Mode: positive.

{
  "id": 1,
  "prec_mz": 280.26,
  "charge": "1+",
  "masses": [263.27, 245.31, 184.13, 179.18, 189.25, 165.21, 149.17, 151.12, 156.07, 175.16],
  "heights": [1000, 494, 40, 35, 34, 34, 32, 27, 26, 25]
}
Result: Ion formula probably C18H34NO+. The call may need more than this one scan. Retention time: 3119 s. Collision energy 35.

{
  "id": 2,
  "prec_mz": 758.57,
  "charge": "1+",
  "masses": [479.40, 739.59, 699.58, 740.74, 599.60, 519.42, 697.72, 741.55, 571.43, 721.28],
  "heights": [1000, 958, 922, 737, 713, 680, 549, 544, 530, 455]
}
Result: Ion formula probably C42H81NO8P+. The call may need more than this one scan. Retention time: 3121 s. Collision energy 35.

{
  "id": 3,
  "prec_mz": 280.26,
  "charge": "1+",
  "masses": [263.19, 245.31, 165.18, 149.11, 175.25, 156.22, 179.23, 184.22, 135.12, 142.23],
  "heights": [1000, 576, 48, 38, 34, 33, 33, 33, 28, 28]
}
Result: Ion formula probably C18H34NO+. The call may need more than this one scan. Retention time: 3121 s. Collision energy 35.

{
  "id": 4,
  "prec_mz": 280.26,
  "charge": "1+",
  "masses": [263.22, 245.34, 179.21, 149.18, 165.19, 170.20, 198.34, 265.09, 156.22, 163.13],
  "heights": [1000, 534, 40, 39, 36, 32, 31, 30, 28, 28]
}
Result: Ion formula probably C18H34NO+. The call may need more than this one scan. Retention time: 3124 s. Collision energy 35.

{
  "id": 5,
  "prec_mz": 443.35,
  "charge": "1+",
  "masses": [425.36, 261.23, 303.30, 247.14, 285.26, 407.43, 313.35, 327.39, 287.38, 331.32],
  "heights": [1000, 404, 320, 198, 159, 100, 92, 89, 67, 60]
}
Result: Ion formula probably C29H47O3+. The call may need more than this one scan. Retention time: 3124 s. Collision energy 35.

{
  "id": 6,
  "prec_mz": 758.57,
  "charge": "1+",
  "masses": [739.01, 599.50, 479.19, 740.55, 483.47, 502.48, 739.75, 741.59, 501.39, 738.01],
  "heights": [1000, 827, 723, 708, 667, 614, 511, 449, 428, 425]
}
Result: Ion formula probably C42H81NO8P+. The call may need more than this one scan. Retention time: 3125 s. Collision energy 35.

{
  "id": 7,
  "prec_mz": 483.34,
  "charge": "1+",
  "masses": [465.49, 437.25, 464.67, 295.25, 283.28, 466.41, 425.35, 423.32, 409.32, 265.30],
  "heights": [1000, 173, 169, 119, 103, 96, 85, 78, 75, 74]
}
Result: Ion formula probably C26H47N2O6+. The call may need more than this one scan. Retention time: 3125 s. Collision energy 35.

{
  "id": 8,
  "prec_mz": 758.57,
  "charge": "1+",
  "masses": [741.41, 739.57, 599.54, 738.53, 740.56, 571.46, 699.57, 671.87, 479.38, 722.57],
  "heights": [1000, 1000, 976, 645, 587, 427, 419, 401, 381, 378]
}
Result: Ion formula probably C42H81NO8P+. The call may need more than this one scan. Retention time: 3127 s. Collision energy 35.

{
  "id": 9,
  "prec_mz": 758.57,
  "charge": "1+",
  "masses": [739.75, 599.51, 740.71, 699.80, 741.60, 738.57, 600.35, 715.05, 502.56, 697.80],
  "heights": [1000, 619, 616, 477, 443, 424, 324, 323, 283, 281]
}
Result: Ion formula probably C42H81NO8P+. The call may need more than this one scan. Retention time: 3130 s. Collision energy 35.

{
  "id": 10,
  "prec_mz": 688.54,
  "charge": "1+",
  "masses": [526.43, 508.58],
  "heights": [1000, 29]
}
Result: Ion formula probably C38H74NO9+. The call may need more than this one scan. Retention time: 3132 s. Collision energy 35.

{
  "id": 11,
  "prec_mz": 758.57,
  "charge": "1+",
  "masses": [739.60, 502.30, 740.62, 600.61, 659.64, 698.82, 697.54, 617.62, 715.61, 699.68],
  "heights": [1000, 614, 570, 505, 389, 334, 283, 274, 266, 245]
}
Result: Ion formula probably C42H81NO8P+. The call may need more than this one scan. Retention time: 3132 s. Collision energy 35.

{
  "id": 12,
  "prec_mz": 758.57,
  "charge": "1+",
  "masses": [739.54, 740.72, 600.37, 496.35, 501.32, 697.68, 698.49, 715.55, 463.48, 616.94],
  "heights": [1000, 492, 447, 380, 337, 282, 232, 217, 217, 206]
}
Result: Ion formula probably C42H81NO8P+. The call may need more than this one scan. Retention time: 3135 s. Collision energy 35.

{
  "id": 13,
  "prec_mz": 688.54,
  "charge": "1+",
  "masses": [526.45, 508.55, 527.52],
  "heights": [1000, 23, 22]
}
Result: A weak lead: HexCer 32:1;O3, C38H73NO9, [M+H]+. The call may need more than this one scan. Retention time: 3137 s. Collision energy 35.

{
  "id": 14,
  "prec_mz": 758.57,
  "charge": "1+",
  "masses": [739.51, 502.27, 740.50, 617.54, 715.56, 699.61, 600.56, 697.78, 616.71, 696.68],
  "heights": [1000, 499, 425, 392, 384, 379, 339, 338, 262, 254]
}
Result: Ion formula probably C42H81NO8P+. The call may need more than this one scan. Retention time: 3137 s. Collision energy 35.

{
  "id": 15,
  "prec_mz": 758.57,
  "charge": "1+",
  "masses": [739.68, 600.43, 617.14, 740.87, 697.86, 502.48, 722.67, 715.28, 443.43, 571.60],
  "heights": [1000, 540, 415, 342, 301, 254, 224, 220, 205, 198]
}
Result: Ion formula probably C42H81NO8P+. The call may need more than this one scan. Retention time: 3140 s. Collision energy 35.

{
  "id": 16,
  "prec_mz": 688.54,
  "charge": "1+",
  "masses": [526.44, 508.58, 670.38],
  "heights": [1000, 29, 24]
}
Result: Ion formula probably C38H74NO9+. The call may need more than this one scan. Retention time: 3142 s. Collision energy 35.

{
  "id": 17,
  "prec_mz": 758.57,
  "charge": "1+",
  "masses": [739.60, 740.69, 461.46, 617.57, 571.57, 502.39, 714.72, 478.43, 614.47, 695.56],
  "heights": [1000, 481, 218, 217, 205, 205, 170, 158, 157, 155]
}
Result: Ion formula probably C42H81NO8P+. The call may need more than this one scan. Retention time: 3144 s. Collision energy 35.

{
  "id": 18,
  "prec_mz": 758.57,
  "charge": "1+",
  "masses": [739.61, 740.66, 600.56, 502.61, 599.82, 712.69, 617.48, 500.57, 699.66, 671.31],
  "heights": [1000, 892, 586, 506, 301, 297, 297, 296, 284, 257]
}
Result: Ion formula probably C42H81NO8P+. The call may need more than this one scan. Retention time: 3147 s. Collision energy 35.

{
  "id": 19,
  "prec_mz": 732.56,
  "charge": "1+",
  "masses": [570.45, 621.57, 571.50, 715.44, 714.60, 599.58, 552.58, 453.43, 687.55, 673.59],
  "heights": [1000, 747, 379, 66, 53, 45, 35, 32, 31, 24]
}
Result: Ion formula probably C40H78NO10+. The call may need more than this one scan. Retention time: 3147 s. Collision energy 35.

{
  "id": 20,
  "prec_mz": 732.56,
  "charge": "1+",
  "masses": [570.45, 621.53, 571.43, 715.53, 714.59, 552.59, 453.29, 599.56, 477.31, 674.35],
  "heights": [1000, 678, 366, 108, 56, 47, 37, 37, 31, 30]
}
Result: Ion formula probably C40H78NO10+. The call may need more than this one scan. Retention time: 3149 s. Collision energy 35.

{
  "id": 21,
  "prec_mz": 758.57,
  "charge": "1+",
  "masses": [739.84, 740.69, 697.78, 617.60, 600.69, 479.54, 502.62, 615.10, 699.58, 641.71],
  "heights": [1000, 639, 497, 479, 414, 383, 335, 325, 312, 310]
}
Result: Ion formula probably C42H81NO8P+. The call may need more than this one scan. Retention time: 3150 s. Collision energy 35.

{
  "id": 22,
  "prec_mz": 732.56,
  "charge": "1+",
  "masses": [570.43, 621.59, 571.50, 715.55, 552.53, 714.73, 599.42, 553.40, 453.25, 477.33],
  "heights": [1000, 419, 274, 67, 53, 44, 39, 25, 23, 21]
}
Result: Ion formula probably C40H78NO10+. The call may need more than this one scan. Retention time: 3151 s. Collision energy 35.

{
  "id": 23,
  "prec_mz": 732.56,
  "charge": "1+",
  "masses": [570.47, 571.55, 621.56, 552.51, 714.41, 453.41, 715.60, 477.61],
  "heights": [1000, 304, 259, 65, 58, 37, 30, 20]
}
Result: Ion formula probably C40H78NO10+. The call may need more than this one scan. Retention time: 3153 s. Collision energy 35.

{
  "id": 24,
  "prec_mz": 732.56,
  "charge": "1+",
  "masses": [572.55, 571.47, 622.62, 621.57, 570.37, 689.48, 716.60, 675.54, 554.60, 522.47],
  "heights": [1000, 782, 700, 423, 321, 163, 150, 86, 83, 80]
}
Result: Ion formula probably C40H78NO10+. The call may need more than this one scan. Retention time: 3163 s. Collision energy 35.

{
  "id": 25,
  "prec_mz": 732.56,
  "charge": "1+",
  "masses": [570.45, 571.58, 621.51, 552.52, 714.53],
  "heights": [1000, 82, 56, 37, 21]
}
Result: Ion formula probably C40H78NO10+. The call may need more than this one scan. Retention time: 3175 s. Collision energy 35.

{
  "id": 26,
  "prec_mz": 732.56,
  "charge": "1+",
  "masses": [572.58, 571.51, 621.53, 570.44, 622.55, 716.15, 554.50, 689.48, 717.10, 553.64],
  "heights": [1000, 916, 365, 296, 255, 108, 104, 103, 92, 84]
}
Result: Ion formula probably C40H78NO10+. The call may need more than this one scan. Retention time: 3176 s. Collision energy 35.

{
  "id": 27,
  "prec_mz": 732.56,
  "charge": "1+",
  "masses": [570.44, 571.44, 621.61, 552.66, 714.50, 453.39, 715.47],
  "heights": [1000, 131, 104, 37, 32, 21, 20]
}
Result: Ion formula probably C40H78NO10+. The call may need more than this one scan. Retention time: 3177 s. Collision energy 35.

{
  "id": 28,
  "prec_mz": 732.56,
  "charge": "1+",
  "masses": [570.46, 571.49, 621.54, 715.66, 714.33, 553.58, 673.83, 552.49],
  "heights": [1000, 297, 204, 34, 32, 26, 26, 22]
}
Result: Ion formula probably C40H78NO10+. The call may need more than this one scan. Retention time: 3179 s. Collision energy 35.

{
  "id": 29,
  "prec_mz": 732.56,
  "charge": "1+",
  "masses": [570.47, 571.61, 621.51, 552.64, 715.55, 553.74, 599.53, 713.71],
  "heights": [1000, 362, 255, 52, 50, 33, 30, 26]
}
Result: Ion formula probably C40H78NO10+. The call may need more than this one scan. Retention time: 3182 s. Collision energy 35.

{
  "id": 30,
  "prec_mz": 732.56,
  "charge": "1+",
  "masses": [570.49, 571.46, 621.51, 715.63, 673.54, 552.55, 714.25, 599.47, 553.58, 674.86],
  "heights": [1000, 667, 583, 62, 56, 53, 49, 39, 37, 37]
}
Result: Ion formula probably C40H78NO10+. The call may need more than this one scan. Retention time: 3184 s. Collision energy 35.

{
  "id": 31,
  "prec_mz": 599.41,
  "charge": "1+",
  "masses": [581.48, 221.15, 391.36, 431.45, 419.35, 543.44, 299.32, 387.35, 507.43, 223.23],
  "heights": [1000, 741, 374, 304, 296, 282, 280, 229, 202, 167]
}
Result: Ion formula probably C40H55O4+. The call may need more than this one scan. Retention time: 3185 s. Collision energy 35.

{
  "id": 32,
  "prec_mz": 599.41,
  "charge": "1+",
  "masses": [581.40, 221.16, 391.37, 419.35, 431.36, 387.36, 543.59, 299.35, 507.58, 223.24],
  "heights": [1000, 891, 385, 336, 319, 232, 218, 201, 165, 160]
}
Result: Ion formula probably C40H55O4+. The call may need more than this one scan. Retention time: 3186 s. Collision energy 35.

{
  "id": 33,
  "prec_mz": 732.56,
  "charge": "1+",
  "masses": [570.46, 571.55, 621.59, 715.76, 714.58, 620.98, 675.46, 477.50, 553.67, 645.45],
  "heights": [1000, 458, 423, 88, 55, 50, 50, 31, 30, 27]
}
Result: Ion formula probably C40H78NO10+. The call may need more than this one scan. Retention time: 3187 s. Collision energy 35.

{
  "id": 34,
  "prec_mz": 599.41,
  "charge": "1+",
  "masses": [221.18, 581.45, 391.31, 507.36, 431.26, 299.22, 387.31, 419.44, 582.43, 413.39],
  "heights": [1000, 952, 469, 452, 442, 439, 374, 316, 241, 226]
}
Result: Ion formula probably C40H55O4+. The call may need more than this one scan. Retention time: 3188 s. Collision energy 35.

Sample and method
Listed for the study as a whole: Medicago truncatula, blank sample
Mass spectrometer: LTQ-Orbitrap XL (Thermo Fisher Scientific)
Sample metadata: treatment: 34S-labeled; organism: Medicago truncatula; tissue: shoot; cultivar: Jemalong A17
Data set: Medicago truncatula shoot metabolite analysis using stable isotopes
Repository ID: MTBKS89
